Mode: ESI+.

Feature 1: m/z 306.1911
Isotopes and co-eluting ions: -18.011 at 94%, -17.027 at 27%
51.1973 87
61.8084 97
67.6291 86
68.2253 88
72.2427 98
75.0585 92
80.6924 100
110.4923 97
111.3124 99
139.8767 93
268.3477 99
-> Ion formula probably C14H28NO6+. This ion alone may not settle the call. Some main peaks are unassigned, so the spectrum may be mixed. Observed at 1021 s. CE 30.

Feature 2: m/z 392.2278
57.0697 11 C4H9+
71.0854 16 C5H11+
88.1121 4
97.0647 5 C6H9O+
113.0596 3
146.8850 3
149.0230 100 C8H5O3+
150.0264 39
167.0342 14 C8H7O4+
168.0372 3
233.1560 3
258.1365 3
264.3332 3
-> Ion formula probably C18H34NO8+. This ion alone may not settle the call. The spectrum may be mixed. Observed at 1021 s. CE 30.

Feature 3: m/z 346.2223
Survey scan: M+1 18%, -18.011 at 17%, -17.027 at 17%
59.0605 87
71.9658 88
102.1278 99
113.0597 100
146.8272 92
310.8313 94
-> Ion formula probably C17H32NO6+. Some main peaks are unassigned, so the spectrum may be mixed. Observed at 1025 s. CE 30.

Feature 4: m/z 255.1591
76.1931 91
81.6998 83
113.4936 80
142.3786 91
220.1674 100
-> Ion formula probably C14H23O4+. A better scan would help confirm this. Some main peaks are unassigned, so the spectrum may be mixed. The spectrum may be mixed. Observed at 1021 s. CE 30.

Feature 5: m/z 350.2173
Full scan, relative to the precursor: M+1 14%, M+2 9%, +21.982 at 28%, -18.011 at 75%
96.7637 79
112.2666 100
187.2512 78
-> Ion formula probably C16H32NO7+. This ion alone may not settle the call. Some main peaks are unassigned, so the spectrum may be mixed. Observed at 1022 s. CE 30.

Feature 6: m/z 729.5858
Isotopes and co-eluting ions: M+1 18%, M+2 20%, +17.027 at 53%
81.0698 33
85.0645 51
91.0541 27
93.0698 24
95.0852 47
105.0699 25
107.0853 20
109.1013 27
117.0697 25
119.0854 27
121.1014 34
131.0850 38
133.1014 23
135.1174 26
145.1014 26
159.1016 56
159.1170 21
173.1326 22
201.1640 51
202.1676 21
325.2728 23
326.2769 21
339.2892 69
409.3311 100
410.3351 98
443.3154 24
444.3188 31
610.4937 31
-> Ion formula probably C45H78NO6+. Observed at 1022 s. CE 30.

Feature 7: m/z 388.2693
54.5195 13
61.9924 17
66.5364 16
68.1569 15
74.0963 16 C4H12N+
88.1121 100 C5H14N+
124.5601 15
-> Ion formula probably C20H38NO6+. This ion alone may not settle the call. The spectrum may be mixed. Observed at 1026 s. CE 30.

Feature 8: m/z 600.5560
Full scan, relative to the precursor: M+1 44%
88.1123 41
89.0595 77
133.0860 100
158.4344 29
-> Ion formula probably C36H74NO5+. Observed at 1025 s. CE 30.

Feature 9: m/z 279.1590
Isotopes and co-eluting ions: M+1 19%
81.6158 8
96.2606 9
149.0232 100 C8H5O3+ (C8H18O lost)
269.2520 8
-> Ion formula C16H23O4+; adduct and structure open. Class: Benzene and substituted derivatives. A better scan would help confirm this. Observed at 1025 s. CE 30.
Candidates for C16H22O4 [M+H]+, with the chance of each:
  Dibutyl phthalate, CCCCOC(=O)c1ccccc1C(=O)OCCCC (0.29)
  Diisobutyl phthalate, CC(C)COC(=O)c1ccccc1C(=O)OCC(C)C (0.09)
  Octyl hydrogen phthalate, CCCCCCCCOC(=O)c1ccccc1C(=O)O (0.08)
  other (0.54)

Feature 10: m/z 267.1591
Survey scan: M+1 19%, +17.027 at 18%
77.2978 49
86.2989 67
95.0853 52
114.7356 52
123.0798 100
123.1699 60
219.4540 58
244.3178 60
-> Ion formula probably C15H23O4+. A better scan would help confirm this. Some main peaks are unassigned, so the spectrum may be mixed. Observed at 1021 s. CE 30.

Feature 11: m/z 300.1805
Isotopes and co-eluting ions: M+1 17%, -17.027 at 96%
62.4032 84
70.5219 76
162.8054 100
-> Ion formula probably C15H26NO5+. This ion alone may not settle the call. Some main peaks are unassigned, so the spectrum may be mixed. Observed at 1024 s. CE 30.

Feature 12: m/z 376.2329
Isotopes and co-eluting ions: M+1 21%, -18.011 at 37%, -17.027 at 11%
88.0195 36
88.1118 100 C5H14N+
113.0599 42 C6H9O2+
156.5237 30
157.6606 29
-> Ion formula probably C18H34NO7+. A better scan would help confirm this. Observed at 1025 s. CE 30.

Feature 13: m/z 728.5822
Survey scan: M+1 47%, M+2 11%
79.0538 4 C6H7+
81.0699 12 C6H9+
83.0857 10 C6H11+
85.0647 8 C5H9O+
91.0541 8 C7H7+
93.0696 5 C7H9+
95.0856 12 C7H11+
97.1011 9 C7H13+
105.0698 5 C8H9+
107.0849 5 C8H11+
109.1012 7 C8H13+
121.1012 11 C9H13+
123.1167 5 C9H15+
131.0849 5 C10H11+
135.1174 9 C10H15+
145.1008 5 C11H13+
159.1018 8 C8H15O3+
201.1630 5 C15H21+
202.1680 5
294.3155 9 C20H40N+
307.3006 5
325.2745 5
339.2891 100 C21H39O3+
392.2905 19 C24H40O4+•
409.3335 5
410.3361 12
411.3354 11
589.5551 4 C39H73O3+ (C6H5NO3 lost)
-> Ion formula probably C45H78NO6+. Observed at 1023 s. CE 30.

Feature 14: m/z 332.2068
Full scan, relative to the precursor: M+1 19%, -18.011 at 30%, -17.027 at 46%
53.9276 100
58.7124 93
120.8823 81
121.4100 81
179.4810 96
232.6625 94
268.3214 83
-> Ion formula probably C16H30NO6+. A better scan would help confirm this. Some main peaks are unassigned, so the spectrum may be mixed. Observed at 1021 s. CE 30.

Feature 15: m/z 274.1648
185.6049 55
239.1263 100 C13H19O4+ (H2O + NH3 lost)
-> Ion formula probably C13H24NO5+. A better scan would help confirm this. The spectrum may be mixed. Observed at 1026 s. CE 30.

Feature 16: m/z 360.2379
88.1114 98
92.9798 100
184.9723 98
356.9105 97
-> Ion formula probably C18H34NO6+. A better scan would help confirm this. Some main peaks are unassigned, so the spectrum may be mixed. The spectrum may be mixed. Observed at 1023 s. CE 30.

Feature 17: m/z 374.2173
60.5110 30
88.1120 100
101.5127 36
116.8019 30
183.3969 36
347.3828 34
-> Ion formula probably C18H32NO7+. A better scan would help confirm this. Some main peaks are unassigned, so the spectrum may be mixed. The spectrum may be mixed. Observed at 1026 s. CE 30.

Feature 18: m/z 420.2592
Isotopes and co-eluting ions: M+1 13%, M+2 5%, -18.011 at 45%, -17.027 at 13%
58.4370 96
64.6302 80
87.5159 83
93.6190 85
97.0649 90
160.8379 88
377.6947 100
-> Ion formula probably C20H38NO8+. A better scan would help confirm this. Some main peaks are unassigned, so the spectrum may be mixed. Observed at 1024 s. CE 30.

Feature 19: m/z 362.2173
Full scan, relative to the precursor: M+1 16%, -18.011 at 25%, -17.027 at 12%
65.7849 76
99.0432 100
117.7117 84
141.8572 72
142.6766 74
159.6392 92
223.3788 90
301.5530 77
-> Ion formula probably C17H32NO7+. A better scan would help confirm this. Some main peaks are unassigned, so the spectrum may be mixed. Observed at 1025 s. CE 30.

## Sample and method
Sample origin: Caenorhabditis elegans
Mass spectrometer: Thermo Orbitrap ID-X Tribrid
Study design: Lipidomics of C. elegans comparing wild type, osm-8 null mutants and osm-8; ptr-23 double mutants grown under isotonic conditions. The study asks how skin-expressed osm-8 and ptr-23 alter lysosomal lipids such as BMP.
Material: whole worms (day 1 adults)
Genotype: wild type
Time: day 1 adult
Medium: NGM plates with OP50, 51 mM NaCl
Method: positive mode lipidomics, C18
Project: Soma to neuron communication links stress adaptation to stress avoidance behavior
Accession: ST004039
